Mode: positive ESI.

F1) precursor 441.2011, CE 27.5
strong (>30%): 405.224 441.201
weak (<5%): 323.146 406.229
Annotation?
C21H35ClNaO6+; most likely C21H35ClO6 as [M+Na]+. No structure assigned.
Fragment ions: 323.146 = C15H24NaO6+ (loss of C6H11Cl) | 405.224 = C21H34NaO6+ (loss of HCl) | 441.201 = C21H35ClNaO6+ precursor

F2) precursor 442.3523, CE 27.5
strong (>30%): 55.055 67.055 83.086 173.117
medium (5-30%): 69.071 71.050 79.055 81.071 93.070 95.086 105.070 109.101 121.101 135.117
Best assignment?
Ion formula probably C25H48NO5+.
Fragment ions: 55.055 = C4H7+ | 67.055 = C5H7+ | 69.071 = C5H9+ | 71.050 = C4H7O+ | 79.055 = C6H7+ | 81.071 = C6H9+ | 83.086 = C6H11+ | 93.070 = C7H9+ | 95.086 = C7H11+ | 105.070 = C8H9+ | 109.101 = C8H13+ | 121.101 = C9H13+ | 135.117 = C10H15+ | 173.117 = C9H17O3+

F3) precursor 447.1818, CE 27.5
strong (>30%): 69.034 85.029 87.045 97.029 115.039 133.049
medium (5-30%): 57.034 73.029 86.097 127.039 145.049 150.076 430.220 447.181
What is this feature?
Small ions: 115.039 C5H7O3+, 97.029 C5H5O2+, 87.045 C4H7O2+, 86.097 C5H12N+, 85.029 C4H5O2+, 73.029 C3H5O2+, 69.034 C4H5O+, 57.034 C3H5O+.

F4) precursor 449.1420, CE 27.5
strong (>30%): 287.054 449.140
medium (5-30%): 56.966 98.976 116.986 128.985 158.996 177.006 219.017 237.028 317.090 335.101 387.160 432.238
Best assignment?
No confident match or formula.

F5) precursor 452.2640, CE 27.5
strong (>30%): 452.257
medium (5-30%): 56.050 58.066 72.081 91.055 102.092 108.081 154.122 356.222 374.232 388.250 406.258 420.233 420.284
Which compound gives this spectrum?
Losses from the precursor: CH2O2 to 406.258, CH2O2 + H2O to 388.250. Small ions: 108.081 C7H10N+, 102.092 C5H12NO+, 91.055 C7H7+, 72.081 C4H10N+, 58.066 C3H8N+. Possible markers: 91.055 (benzyl or tropylium).

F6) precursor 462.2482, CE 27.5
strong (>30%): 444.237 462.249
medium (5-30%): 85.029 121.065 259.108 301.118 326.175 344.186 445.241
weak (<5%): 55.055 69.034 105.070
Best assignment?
C25H36NO7+; most likely C25H35NO7 as [M+H]+. No structure assigned. Likely class: Prenol lipids.
Fragment ions: 55.055 = C4H7+ | 69.034 = C4H5O+ | 85.029 = C4H5O2+ | 105.070 = C8H9+ | 121.065 = C8H9O+ | 326.175 = C20H24NO3+ (loss of C5H12O4) | 344.186 = C20H26NO4+ (loss of C5H10O3) | 444.237 = C25H34NO6+ (loss of H2O) | 462.249 = C25H36NO7+ precursor

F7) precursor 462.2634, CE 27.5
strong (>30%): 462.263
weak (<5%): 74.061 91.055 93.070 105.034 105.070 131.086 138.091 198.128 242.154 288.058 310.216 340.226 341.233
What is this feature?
Ion formula probably C29H36NO4+.
Possible structures for C29H35NO4 [M+H]+ (probability): C=C1C2CC3(C1OC(=O)c1ccccc1)C1CC4C5(C)CCC(O)C4(C1N(CC)C5)C3CC2=O, p=0.19 | C=C1C2CC3(C1O)C1CC4C5(C)CCC(OC(=O)c6ccccc6)C4(C1N(CC)C5)C3CC2=O, p=0.13 | CC(=O)NC1=C(C=O)CC2C3CC=C4CC(OC(=O)c5ccccc5)CCC4(C)C3CCC12C, p=0.11 | none of these, p=0.57
Fragment ions: 74.061 = C3H8NO+ | 91.055 = C7H7+ | 93.070 = C7H9+ | 105.034 = C7H5O+ | 105.070 = C8H9+ | 131.086 = C10H11+ | 138.091 = C8H12NO+ | 198.128 = C14H16N+ | 242.154 = C16H20NO+ | 310.216 = C21H28NO+ (loss of C8H8O3) | 340.226 = C22H30NO2+ (loss of C7H6O2) | 462.263 = C29H36NO4+ precursor

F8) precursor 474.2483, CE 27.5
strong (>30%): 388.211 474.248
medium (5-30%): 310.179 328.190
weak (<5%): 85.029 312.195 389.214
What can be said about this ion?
Ion formula probably C26H36NO7+.
Fragment ions: 85.029 = C4H5O2+ | 310.179 = C20H24NO2+ (loss of C6H12O5) | 312.195 = C20H26NO2+ (loss of C6H10O5) | 328.190 = C20H26NO3+ (loss of C6H10O4) | 388.211 = C22H30NO5+ (loss of C4H6O2) | 474.248 = C26H36NO7+ precursor

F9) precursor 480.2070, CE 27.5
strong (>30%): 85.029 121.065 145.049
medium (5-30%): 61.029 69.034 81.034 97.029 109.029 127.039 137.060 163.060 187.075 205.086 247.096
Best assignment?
Tentatively OCC1OC(OCCc2ccc(OC3OC(CO)C(O)C(O)C3O)cc2)C(O)C(O)C1O or a related isomer (C20H30O12, [M+NH4]+).
Fragment ions: 61.029 = C2H5O2+ | 69.034 = C4H5O+ | 81.034 = C5H5O+ | 85.029 = C4H5O2+ | 97.029 = C5H5O2+ | 109.029 = C6H5O2+ | 121.065 = C8H9O+ | 127.039 = C6H7O3+ | 137.060 = C8H9O2+ | 145.049 = C6H9O4+ | 163.060 = C6H11O5+ | 187.075 = C12H11O2+ | 205.086 = C12H13O3+ | 247.096 = C14H15O4+

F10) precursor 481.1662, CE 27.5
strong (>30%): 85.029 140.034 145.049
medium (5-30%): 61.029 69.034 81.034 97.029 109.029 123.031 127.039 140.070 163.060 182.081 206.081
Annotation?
Tentatively O=[N+]([O-])c1ccc(OC2OC(COC3OC(CO)C(O)C(O)C3O)C(O)C(O)C2O)cc1 or a related isomer (C18H25NO13, [M+NH4]+). Likely class: Benzene and substituted derivatives.
Fragment ions: 61.029 = C2H5O2+ | 69.034 = C4H5O+ | 81.034 = C5H5O+ | 85.029 = C4H5O2+ | 97.029 = C5H5O2+ | 109.029 = C6H5O2+ | 123.031 = C6H5NO2+• | 127.039 = C6H7O3+ | 140.034 = C6H6NO3+ | 140.070 = C7H10NO2+ | 145.049 = C6H9O4+ | 163.060 = C6H11O5+ | 182.081 = C9H12NO3+ | 206.081 = C11H12NO3+

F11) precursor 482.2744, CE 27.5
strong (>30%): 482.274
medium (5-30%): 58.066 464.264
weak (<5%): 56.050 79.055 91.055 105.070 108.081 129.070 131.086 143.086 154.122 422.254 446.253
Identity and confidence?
Losses from the precursor: H2O to 464.264, 2 H2O to 446.253, C2H4O2 to 422.254. Small ions: 143.086 C11H11+, 131.086 C10H11+, 129.070 C10H9+, 108.081 C7H10N+, 105.070 C8H9+, 91.055 C7H7+, 79.055 C6H7+. Possible markers: 91.055 (benzyl or tropylium).

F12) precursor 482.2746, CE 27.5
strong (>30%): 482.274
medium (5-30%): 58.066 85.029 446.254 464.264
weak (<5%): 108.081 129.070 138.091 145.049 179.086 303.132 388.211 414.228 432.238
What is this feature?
Losses from the precursor: H2O to 464.264, 2 H2O to 446.254. Small ions: 138.091 C8H12NO+, 129.070 C10H9+, 108.081 C7H10N+, 85.029 C4H5O2+, 58.066 C3H8N+.

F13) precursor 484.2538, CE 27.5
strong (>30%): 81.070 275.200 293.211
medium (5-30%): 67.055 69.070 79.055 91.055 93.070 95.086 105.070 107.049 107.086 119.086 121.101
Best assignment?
C24H38NO9+; most likely C24H34O9 as [M+NH4]+. No structure assigned.
Fragment ions: 67.055 = C5H7+ | 69.070 = C5H9+ | 79.055 = C6H7+ | 81.070 = C6H9+ | 91.055 = C7H7+ | 93.070 = C7H9+ | 95.086 = C7H11+ | 105.070 = C8H9+ | 107.049 = C7H7O+ | 107.086 = C8H11+ | 119.086 = C9H11+ | 121.101 = C9H13+ | 275.200 = C18H27O2+ | 293.211 = C18H29O3+ (loss of C6H9NO6)

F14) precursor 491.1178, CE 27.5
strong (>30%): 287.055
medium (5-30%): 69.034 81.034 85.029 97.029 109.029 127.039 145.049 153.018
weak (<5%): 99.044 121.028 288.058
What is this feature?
Likely kaempferol-O-acetylhexoside, CC(=O)OCC1OC(Oc2c(-c3ccc(O)cc3)oc3cc(O)cc(O)c3c2=O)C(O)C(O)C1O or a close isomer (C23H22O12, [M+H]+). Likely class: Flavonoids.
Possible structures for C23H22O12 [M+H]+ (probability): kaempferol-O-acetylhexoside, CC(=O)OCC1OC(Oc2c(-c3ccc(O)cc3)oc3cc(O)cc(O)c3c2=O)C(O)C(O)C1O, p=0.20 | none of these, p=0.80
Fragment ions: 69.034 = C4H5O+ | 81.034 = C5H5O+ | 85.029 = C4H5O2+ | 97.029 = C5H5O2+ | 99.044 = C5H7O2+ | 109.029 = C6H5O2+ | 121.028 = C7H5O2+ | 127.039 = C6H7O3+ | 145.049 = C6H9O4+ | 153.018 = C7H5O4+ | 287.055 = C15H11O6+

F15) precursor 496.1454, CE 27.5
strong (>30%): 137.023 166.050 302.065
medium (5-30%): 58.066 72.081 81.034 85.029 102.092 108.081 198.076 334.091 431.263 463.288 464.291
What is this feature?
Tentatively COC(=O)c1ccc(O)c(OC)c1NC(=O)c1cc(O)ccc1OC1OC(CO)C(O)C(O)C1O or a related isomer (C22H25NO12, [M+H]+). Likely class: Organooxygen compounds.
Fragment ions: 58.066 = C3H8N+ | 72.081 = C4H10N+ | 81.034 = C5H5O+ | 85.029 = C4H5O2+ | 102.092 = C5H12NO+ | 108.081 = C7H10N+ | 137.023 = C7H5O3+ | 166.050 = C8H8NO3+ | 198.076 = C9H12NO4+ | 302.065 = C15H12NO6+ (loss of C7H14O6) | 334.091 = C16H16NO7+ (loss of C6H10O5)

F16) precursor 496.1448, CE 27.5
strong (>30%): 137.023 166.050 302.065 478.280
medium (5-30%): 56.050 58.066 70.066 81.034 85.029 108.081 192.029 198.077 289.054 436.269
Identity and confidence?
Tentatively COC(=O)c1ccc(O)c(OC)c1NC(=O)c1cc(O)ccc1OC1OC(CO)C(O)C(O)C1O or a related isomer (C22H25NO12, [M+H]+). Likely class: Organooxygen compounds.
Fragment ions: 56.050 = C3H6N+ | 58.066 = C3H8N+ | 70.066 = C4H8N+ | 81.034 = C5H5O+ | 85.029 = C4H5O2+ | 108.081 = C7H10N+ | 137.023 = C7H5O3+ | 166.050 = C8H8NO3+ | 192.029 = C9H6NO4+ | 198.077 = C9H12NO4+ | 302.065 = C15H12NO6+ (loss of C7H14O6)

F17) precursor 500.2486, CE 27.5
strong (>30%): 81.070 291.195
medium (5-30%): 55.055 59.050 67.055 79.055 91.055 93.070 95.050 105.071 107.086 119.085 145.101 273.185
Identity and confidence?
Ion formula probably C24H38NO10+.
Fragment ions: 55.055 = C4H7+ | 59.050 = C3H7O+ | 67.055 = C5H7+ | 79.055 = C6H7+ | 81.070 = C6H9+ | 91.055 = C7H7+ | 93.070 = C7H9+ | 95.050 = C6H7O+ | 105.071 = C8H9+ | 107.086 = C8H11+ | 119.085 = C9H11+ | 145.101 = C11H13+ | 273.185 = C18H25O2+ | 291.195 = C18H27O3+

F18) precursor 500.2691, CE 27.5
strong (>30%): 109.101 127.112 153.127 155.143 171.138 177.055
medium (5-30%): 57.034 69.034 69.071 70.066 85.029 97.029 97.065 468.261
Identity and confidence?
Ion formula probably C21H42NO12+.
Fragment ions: 57.034 = C3H5O+ | 69.034 = C4H5O+ | 69.071 = C5H9+ | 70.066 = C4H8N+ | 85.029 = C4H5O2+ | 97.029 = C5H5O2+ | 97.065 = C6H9O+ | 109.101 = C8H13+ | 127.112 = C8H15O+ | 153.127 = C10H17O+ | 155.143 = C10H19O+ | 171.138 = C10H19O2+ | 177.055 = C10H9O3+

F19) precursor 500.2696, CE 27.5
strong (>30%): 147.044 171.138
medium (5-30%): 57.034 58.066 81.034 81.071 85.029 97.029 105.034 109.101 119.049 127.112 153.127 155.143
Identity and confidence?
Ion formula probably C21H42NO12+.
Fragment ions: 57.034 = C3H5O+ | 58.066 = C3H8N+ | 81.034 = C5H5O+ | 81.071 = C6H9+ | 85.029 = C4H5O2+ | 97.029 = C5H5O2+ | 105.034 = C7H5O+ | 109.101 = C8H13+ | 119.049 = C8H7O+ | 127.112 = C8H15O+ | 147.044 = C9H7O2+ | 153.127 = C10H17O+ | 155.143 = C10H19O+ | 171.138 = C10H19O2+

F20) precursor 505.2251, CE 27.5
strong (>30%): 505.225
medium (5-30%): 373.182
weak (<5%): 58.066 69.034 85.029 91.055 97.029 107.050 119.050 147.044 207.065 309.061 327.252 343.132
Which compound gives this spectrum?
Ion formula probably C21H38NaO12+.
Possible structures for C21H38O12 [M+Na]+ (probability): COC(=O)CCCCCCCCOC1OC(CO)C(O)C(O)C1OC1OCC(O)C(O)C1O, p=0.06 | COC(=O)CCCCCCCCOC1OC(CO)C(O)C(O)C1OC1OC(CO)C(O)C1O, p=0.05 | none of these, p=0.89
Fragment ions: 69.034 = C4H5O+ | 85.029 = C4H5O2+ | 91.055 = C7H7+ | 97.029 = C5H5O2+ | 107.050 = C7H7O+ | 119.050 = C8H7O+ | 147.044 = C9H7O2+ | 207.065 = C11H11O4+ | 373.182 = C16H30NaO8+ (loss of C5H8O4) | 505.225 = C21H38NaO12+ precursor

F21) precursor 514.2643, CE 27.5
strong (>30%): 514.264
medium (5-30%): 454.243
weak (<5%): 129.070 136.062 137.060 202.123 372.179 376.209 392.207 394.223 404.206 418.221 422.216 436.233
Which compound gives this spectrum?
Ion formula probably C25H40NO10+. Likely class: Prenol lipids.
Fragment ions: 129.070 = C10H9+ | 137.060 = C8H9O2+ | 202.123 = C13H16NO+ | 392.207 = C21H30NO6+ (loss of C4H10O4) | 394.223 = C21H32NO6+ (loss of C4H8O4) | 404.206 = C22H30NO6+ (loss of C3H10O4) | 418.221 = C20H34O9+• | 422.216 = C22H32NO7+ (loss of C3H8O3) | 436.233 = C23H34NO7+ (loss of C2H6O3) | 454.243 = C23H36NO8+ (loss of C2H4O2) | 514.264 = C25H40NO10+ precursor

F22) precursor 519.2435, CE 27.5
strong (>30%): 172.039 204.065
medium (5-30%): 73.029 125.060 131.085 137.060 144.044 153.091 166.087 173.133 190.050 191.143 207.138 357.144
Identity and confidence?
Small ions: 173.133 C13H17+, 131.085 C10H11+, 125.060 C7H9O2+, 73.029 C3H5O2+.

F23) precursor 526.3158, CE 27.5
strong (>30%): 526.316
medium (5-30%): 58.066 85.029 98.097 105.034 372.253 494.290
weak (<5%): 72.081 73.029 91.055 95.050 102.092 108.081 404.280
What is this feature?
C31H44NO6+; most likely C31H43NO6 as [M+H]+. No structure assigned.
Possible structures for C31H43NO6 [M+H]+ (probability): 14-Benzoyltalatizamine, CCN1CC2(COC)CCC(OC)C34C5CC6C(OC)CC(O)(C(CC23)C14)C5C6OC(=O)c1ccccc1, p=0.32 | CCN1CC2(COC)CCC(OC)C34C5CC6(O)C(OC)CC(C(CC23)C14)C5C6OC(=O)c1ccccc1, p=0.14 | none of these, p=0.54
Fragment ions: 58.066 = C3H8N+ | 72.081 = C4H10N+ | 73.029 = C3H5O2+ | 85.029 = C4H5O2+ | 91.055 = C7H7+ | 95.050 = C6H7O+ | 98.097 = C6H12N+ | 102.092 = C5H12NO+ | 105.034 = C7H5O+ | 108.081 = C7H10N+ | 372.253 = C23H34NO3+ (loss of C8H10O3) | 404.280 = C24H38NO4+ (loss of C7H6O2) | 494.290 = C30H40NO5+ (loss of CH4O) | 526.316 = C31H44NO6+ precursor

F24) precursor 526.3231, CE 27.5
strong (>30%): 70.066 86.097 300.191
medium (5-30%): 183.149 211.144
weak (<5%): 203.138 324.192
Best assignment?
Ion formula probably C25H44N5O7+.
Fragment ions: 70.066 = C4H8N+ | 86.097 = C5H12N+ | 183.149 = C10H19N2O+ | 203.138 = C9H19N2O3+ | 211.144 = C11H19N2O2+ | 300.191 = C14H26N3O4+ | 324.192 = C16H26N3O4+

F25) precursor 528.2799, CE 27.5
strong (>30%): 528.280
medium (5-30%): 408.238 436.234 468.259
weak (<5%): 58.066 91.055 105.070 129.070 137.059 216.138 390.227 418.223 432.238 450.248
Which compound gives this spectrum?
Ion formula probably C26H42NO10+.
Fragment ions: 58.066 = C3H8N+ | 91.055 = C7H7+ | 105.070 = C8H9+ | 129.070 = C10H9+ | 137.059 = C8H9O2+ | 216.138 = C14H18NO+ | 390.227 = C22H32NO5+ (loss of C4H10O5) | 408.238 = C22H34NO6+ (loss of C4H8O4) | 418.223 = C23H32NO6+ (loss of C3H10O4) | 432.238 = C24H34NO6+ (loss of C2H8O4) | 436.234 = C23H34NO7+ (loss of C3H8O3) | 450.248 = C24H36NO7+ (loss of C2H6O3) | 468.259 = C24H38NO8+ (loss of C2H4O2) | 528.280 = C26H42NO10+ precursor

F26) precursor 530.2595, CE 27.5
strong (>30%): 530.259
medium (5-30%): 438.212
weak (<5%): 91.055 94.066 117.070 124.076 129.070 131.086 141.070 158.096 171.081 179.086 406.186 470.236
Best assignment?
Small ions: 158.096 C11H12N+, 141.070 C11H9+, 131.086 C10H11+, 129.070 C10H9+, 124.076 C7H10NO+, 117.070 C9H9+, 94.066 C6H8N+, 91.055 C7H7+.

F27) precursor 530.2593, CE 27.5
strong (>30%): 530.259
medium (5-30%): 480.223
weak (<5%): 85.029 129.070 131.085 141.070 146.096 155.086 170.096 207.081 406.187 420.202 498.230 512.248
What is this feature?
Small ions: 170.096 C12H12N+, 155.086 C12H11+, 146.096 C10H12N+, 141.070 C11H9+, 131.085 C10H11+, 129.070 C10H9+, 85.029 C4H5O2+.

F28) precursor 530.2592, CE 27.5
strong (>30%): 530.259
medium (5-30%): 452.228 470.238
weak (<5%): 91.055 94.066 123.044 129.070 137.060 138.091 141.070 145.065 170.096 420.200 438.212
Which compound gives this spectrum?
Ion formula probably C25H40NO11+.
Fragment ions: 91.055 = C7H7+ | 94.066 = C6H8N+ | 123.044 = C7H7O2+ | 129.070 = C10H9+ | 137.060 = C8H9O2+ | 138.091 = C8H12NO+ | 141.070 = C11H9+ | 145.065 = C10H9O+ | 170.096 = C12H12N+ | 420.200 = C22H30NO7+ (loss of C3H10O4) | 438.212 = C22H32NO8+ (loss of C3H8O3) | 452.228 = C23H34NO8+ (loss of C2H6O3) | 470.238 = C23H36NO9+ (loss of C2H4O2) | 530.259 = C25H40NO11+ precursor

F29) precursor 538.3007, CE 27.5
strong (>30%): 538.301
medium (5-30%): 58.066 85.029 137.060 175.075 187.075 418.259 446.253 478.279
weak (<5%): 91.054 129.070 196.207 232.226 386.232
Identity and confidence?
Ion formula probably C28H44NO9+.
Fragment ions: 58.066 = C3H8N+ | 85.029 = C4H5O2+ | 91.054 = C7H7+ | 129.070 = C10H9+ | 137.060 = C8H9O2+ | 175.075 = C11H11O2+ | 187.075 = C12H11O2+ | 196.207 = C13H26N+ | 232.226 = C13H30NO2+ | 386.232 = C23H32NO4+ (loss of C5H12O5) | 418.259 = C24H36NO5+ (loss of C4H8O4) | 446.253 = C25H36NO6+ (loss of C3H8O3) | 478.279 = C26H40NO7+ (loss of C2H4O2) | 538.301 = C28H44NO9+ precursor

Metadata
Organism listed for the study: Aconitum carmichaelii
MS platform: Q Exactive
Data set: Reference metabolome of Aconitum carmichaelii, several tissues, redundant spectra removed
